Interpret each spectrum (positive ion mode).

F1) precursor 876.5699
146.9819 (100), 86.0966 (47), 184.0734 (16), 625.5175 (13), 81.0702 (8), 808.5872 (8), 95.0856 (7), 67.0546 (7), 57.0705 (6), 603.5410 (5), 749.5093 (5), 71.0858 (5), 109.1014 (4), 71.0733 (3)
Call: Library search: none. No confident formula. By mass alone: 95.0856 C7H11+, 86.0966 C5H12N+, 81.0702 C6H9+, 67.0546 C5H7+, 57.0705 C4H9+. Observed at 8.4 min.

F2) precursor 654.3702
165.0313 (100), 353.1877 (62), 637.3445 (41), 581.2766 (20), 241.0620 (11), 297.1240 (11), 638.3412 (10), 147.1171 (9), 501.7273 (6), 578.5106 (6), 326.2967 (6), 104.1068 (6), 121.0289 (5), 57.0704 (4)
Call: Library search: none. Ranked ion formulas (unconfirmed): C41H53NO4P+ (83% of fragment height); C34H53N3NaO8+ (83% of fragment height). Precursor loses NH3 to 637.3445. By mass alone: 147.1171 C11H15+, 104.1068 C5H14NO+. Observed at 8.5 min.

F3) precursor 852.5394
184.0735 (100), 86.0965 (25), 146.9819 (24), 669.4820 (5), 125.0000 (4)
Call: Ion formula probably C46H79NO11P+. Class: Glycerophospholipids. This scan alone may not settle the call. (p = 0.78). Observed at 8.3 min.
Fragment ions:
86.0965 = C5H12N+
184.0735 = C5H15NO4P+

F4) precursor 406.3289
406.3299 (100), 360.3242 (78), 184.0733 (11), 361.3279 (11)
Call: Ion formula probably C23H45NNaO3+. This scan alone may not settle the call. (p = 0.80). Observed at 8.4 min.
Ranked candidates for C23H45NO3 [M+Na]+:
0.20 Serinolamide A, CCCCCCCCCCCCCC=CCCC(=O)N(C)C(CO)COC
0.03 11-(dodecanoylamino)undecanoic acid, CCCCCCCCCCCC(=O)NCCCCCCCCCCC(=O)O
0.77 not listed
Fragment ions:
360.3242 = C22H43NNaO+ (loss of CH2O2)
406.3299 = C23H45NNaO3+ (precursor)

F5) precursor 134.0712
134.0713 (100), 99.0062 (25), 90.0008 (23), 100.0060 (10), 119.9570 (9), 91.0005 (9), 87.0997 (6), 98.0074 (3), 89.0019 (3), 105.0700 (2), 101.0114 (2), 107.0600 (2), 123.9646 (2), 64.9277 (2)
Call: Ion formula probably C7H8N3+. The call may need more than this one scan. Observed at 8.5 min.

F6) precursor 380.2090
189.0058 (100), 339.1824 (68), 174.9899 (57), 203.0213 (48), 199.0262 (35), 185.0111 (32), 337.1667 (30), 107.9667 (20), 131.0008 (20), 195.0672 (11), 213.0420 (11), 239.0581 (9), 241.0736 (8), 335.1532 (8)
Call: Reads as metal adduct ion. (p = 0.57). Observed at 8.4 min.

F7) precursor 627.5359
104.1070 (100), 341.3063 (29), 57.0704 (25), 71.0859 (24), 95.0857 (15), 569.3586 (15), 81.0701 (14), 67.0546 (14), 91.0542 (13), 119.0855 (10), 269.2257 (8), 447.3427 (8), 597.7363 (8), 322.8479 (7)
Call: Ion formula probably C41H71O4+. The call may need more than this one scan. (p = 0.63). Observed at 8.5 min.
Fragment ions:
57.0704 = C4H9+
67.0546 = C5H7+
71.0859 = C5H11+
81.0701 = C6H9+
91.0542 = C7H7+
95.0857 = C7H11+
119.0855 = C9H11+
269.2257 = C20H29+
341.3063 = C21H41O3+

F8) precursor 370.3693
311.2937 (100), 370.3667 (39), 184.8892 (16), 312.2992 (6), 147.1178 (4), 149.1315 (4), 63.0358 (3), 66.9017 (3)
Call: Ion formula probably C23H48NO2+. (p = 0.80). Observed at 8.4 min.
Ranked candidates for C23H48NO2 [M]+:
0.21 Choline stearate, CCCCCCCCCCCCCCCCCC(=O)OCC[N+](C)(C)C
0.79 not listed
Fragment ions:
147.1178 = C11H15+
311.2937 = C20H39O2+ (loss of C3H9N)
370.3667 = C23H48NO2+ (precursor)

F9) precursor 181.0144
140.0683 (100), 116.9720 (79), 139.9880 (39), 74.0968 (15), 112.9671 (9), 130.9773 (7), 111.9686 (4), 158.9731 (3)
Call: Reads as inorganic or metal-containing ion. (p = 0.80). Observed at 8.6 min.

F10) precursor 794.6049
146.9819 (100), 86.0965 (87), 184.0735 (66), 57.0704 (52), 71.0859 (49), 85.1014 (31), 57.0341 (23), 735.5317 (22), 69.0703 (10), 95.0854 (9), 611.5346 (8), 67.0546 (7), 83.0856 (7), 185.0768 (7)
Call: Ion formula C46H85NO7P+; adduct and structure open. Class: Glycerophospholipids. This scan alone may not settle the call. (p = 0.94). Observed at 8.4 min.
Fragment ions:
57.0341 = C3H5O+
57.0704 = C4H9+
67.0546 = C5H7+
69.0703 = C5H9+
71.0859 = C5H11+
83.0856 = C6H11+
85.1014 = C6H13+
86.0965 = C5H12N+
95.0854 = C7H11+
184.0735 = C5H15NO4P+
735.5317 = C43H76O7P+ (loss of C3H9N)

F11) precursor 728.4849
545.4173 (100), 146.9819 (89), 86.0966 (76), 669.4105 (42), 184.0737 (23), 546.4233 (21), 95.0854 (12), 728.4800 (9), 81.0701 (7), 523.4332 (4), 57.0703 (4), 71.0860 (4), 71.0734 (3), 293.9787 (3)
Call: Tentatively the lipid PC 29:1;O (C37H72NO9P, [M+Na]+). (p = 0.50). Observed at 8.4 min.
Fragment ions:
81.0701 = C6H9+
86.0966 = C5H12N+
95.0854 = C7H11+
146.9819 = C2H5NaO4P+
545.4173 = C32H58NaO5+
669.4105 = C34H63NaO9P+ (loss of C3H9N)
728.4800 = C37H72NNaO9P+ (precursor)

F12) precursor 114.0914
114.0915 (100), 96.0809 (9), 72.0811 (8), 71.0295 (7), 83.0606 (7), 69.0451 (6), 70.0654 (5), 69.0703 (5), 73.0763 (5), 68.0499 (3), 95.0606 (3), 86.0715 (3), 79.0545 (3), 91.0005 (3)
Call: Ion formula C6H12NO+; adduct and structure open. Observed at 8.5 min.

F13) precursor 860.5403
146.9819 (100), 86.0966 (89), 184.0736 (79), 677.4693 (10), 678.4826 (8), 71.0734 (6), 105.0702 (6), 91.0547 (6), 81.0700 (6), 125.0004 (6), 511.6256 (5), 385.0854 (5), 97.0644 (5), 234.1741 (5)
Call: Ion formula probably C46H80NNaO10P+. This ion alone may not settle the call. (p = 0.67). Observed at 8.3 min.
Fragment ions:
81.0700 = C6H9+
86.0966 = C5H12N+
91.0547 = C7H7+
97.0644 = C6H9O+
105.0702 = C8H9+
146.9819 = C2H5NaO4P+
678.4826 = C37H70NNaO6P+

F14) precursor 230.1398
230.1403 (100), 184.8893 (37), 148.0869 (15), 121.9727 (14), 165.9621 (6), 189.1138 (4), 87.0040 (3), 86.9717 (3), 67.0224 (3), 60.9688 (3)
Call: Ion formula probably C12H16N5+. This ion alone may not settle the call. Observed at 8.5 min.

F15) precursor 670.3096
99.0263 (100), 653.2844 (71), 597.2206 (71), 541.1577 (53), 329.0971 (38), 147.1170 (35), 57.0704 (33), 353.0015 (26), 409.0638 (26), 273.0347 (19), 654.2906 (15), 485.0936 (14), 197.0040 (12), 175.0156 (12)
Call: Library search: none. No confident formula. Precursor loses NH3 to 653.2844. By mass alone: 147.1170 C11H15+, 57.0704 C4H9+. Observed at 8.7 min.

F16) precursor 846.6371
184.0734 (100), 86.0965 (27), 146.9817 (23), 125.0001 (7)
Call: Ion formula probably C48H90NNaO7P+. This ion alone may not settle the call. (p = 0.68). Observed at 8.5 min.
Fragment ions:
86.0965 = C5H12N+
146.9817 = C2H5NaO4P+

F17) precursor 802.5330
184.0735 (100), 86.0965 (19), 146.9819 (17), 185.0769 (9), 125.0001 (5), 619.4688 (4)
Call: Ion formula probably C44H78NNaO8P+. Class: Glycerophospholipids. (p = 0.87). Observed at 8.6 min.
Fragment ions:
86.0965 = C5H12N+
146.9819 = C2H5NaO4P+

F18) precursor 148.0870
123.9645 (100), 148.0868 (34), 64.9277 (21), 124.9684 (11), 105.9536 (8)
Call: Ion formula probably C8H10N3+. The call may need more than this one scan. Some main peaks are unassigned, so the spectrum may be mixed. Observed at 8.6 min.

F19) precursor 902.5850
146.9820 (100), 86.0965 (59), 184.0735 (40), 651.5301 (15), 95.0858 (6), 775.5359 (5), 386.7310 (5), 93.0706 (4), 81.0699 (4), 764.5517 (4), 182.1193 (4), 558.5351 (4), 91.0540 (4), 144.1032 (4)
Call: Ion formula probably C49H86NNaO10P+. This ion alone may not settle the call. (p = 0.56). Observed at 8.7 min.
Fragment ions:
81.0699 = C6H9+
86.0965 = C5H12N+
93.0706 = C7H9+
95.0858 = C7H11+
146.9820 = C2H5NaO4P+

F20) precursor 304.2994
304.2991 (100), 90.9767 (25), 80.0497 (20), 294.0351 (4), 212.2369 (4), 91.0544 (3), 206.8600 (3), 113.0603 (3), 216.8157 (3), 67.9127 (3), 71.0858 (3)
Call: Likely Cetylpyridinium, CCCCCCCCCCCCCCCC[n+]1ccccc1 or a close isomer (C21H38N, [M]+). Observed at 8.6 min.

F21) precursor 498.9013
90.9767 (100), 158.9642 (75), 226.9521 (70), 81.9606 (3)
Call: Likely salt cluster ion: C7H3O10F6Na6+. (p = 0.96). Observed at 8.6 min.

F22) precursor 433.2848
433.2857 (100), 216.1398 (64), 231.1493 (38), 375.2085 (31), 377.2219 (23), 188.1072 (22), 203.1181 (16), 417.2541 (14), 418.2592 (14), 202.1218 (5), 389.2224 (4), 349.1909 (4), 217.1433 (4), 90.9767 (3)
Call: Ion formula C28H37N2O2+; adduct and structure open. Class: Quinolines and derivatives. (p = 0.95). Observed at 8.6 min.
Fragment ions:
188.1072 = C12H14NO+
202.1218 = C13H16NO+
203.1181 = C12H15N2O+
231.1493 = C14H19N2O+
349.1909 = C22H25N2O2+ (loss of C6H12)
377.2219 = C24H29N2O2+ (loss of C4H8)
389.2224 = C25H29N2O2+ (loss of C3H8)
417.2541 = C27H33N2O2+ (loss of CH4)
433.2857 = C28H37N2O2+ (precursor)

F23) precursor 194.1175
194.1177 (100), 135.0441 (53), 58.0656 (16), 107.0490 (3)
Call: [M]+ of C11H16NO2; best candidate, uncertain: (4-carboxyphenyl)methyl-trimethylazanium, C[N+](C)(C)Cc1ccc(C(=O)O)cc1. (p = 0.58). Observed at 8.4 min.
Ranked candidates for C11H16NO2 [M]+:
0.58 (4-carboxyphenyl)methyl-trimethylazanium, C[N+](C)(C)Cc1ccc(C(=O)O)cc1
0.06 (3-carboxyphenyl)methyl-trimethylazanium, C[N+](C)(C)Cc1cccc(C(=O)O)c1
0.36 not listed
Fragment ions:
58.0656 = C3H8N+
107.0490 = C7H7O+ (loss of C4H9NO)
135.0441 = C8H7O2+ (loss of C3H9N)
194.1177 = C11H16NO2+ (precursor)

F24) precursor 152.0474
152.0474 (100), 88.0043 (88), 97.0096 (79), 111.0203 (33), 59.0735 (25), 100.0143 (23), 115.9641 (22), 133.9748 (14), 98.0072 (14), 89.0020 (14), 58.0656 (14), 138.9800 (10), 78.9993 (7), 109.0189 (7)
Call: Ion formula probably C6H11KNO+. This ion alone may not settle the call. Some main peaks are unassigned, so the spectrum may be mixed. Observed at 8.5 min.

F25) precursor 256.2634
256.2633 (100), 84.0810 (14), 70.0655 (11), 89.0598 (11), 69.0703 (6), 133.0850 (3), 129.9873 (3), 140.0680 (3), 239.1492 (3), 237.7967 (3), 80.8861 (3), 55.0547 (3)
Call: Ion formula probably C16H34NO+. (p = 0.85). Observed at 8.5 min.
Fragment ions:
55.0547 = C4H7+
69.0703 = C5H9+
70.0655 = C4H8N+
84.0810 = C5H10N+
256.2633 = C16H34NO+ (precursor)

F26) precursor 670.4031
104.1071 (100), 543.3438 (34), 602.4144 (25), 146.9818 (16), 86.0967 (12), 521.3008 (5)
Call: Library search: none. No confident formula. By mass alone: 104.1071 C5H14NO+, 86.0967 C5H12N+. Often a marker: 104.1071 (choline); isomers are possible. Observed at 8.4 min.

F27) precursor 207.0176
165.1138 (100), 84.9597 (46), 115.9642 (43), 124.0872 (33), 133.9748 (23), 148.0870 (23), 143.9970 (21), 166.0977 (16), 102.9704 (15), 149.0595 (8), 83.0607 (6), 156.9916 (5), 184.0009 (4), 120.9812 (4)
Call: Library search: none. No confident formula. By mass alone: 83.0607 C4H7N2+. Observed at 8.5 min.

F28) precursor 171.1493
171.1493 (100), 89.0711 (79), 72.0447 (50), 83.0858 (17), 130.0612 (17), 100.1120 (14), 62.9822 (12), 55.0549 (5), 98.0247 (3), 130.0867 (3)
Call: Ion C9H19N2O+, likely [M+H]+ of C9H18N2O; structure open. (p = 0.88). Observed at 8.6 min.
Ranked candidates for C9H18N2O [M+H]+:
0.27 3-Cyclohexyl-1,1-dimethylurea, CN(C)C(=O)NC1CCCCC1
0.73 not listed
Fragment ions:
55.0549 = C4H7+
72.0447 = C3H6NO+ (loss of C6H13N)
83.0858 = C6H11+ (loss of C3H8N2O)
89.0711 = C3H9N2O+ (loss of C6H10)
100.1120 = C6H14N+ (loss of C3H5NO)
171.1493 = C9H19N2O+ (precursor)

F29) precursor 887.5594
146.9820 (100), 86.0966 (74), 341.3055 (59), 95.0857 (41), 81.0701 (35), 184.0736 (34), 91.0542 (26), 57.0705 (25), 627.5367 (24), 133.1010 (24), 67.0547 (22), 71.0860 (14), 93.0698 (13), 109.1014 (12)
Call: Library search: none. No confident formula. By mass alone: 133.1010 C10H13+, 109.1014 C8H13+, 95.0857 C7H11+, 93.0698 C7H9+, 91.0542 C7H7+, 86.0966 C5H12N+, 81.0701 C6H9+, 71.0860 C5H11+, 67.0547 C5H7+, 57.0705 C4H9+. Often a marker: 91.0542 (benzyl or tropylium); isomers are possible. Observed at 8.4 min.
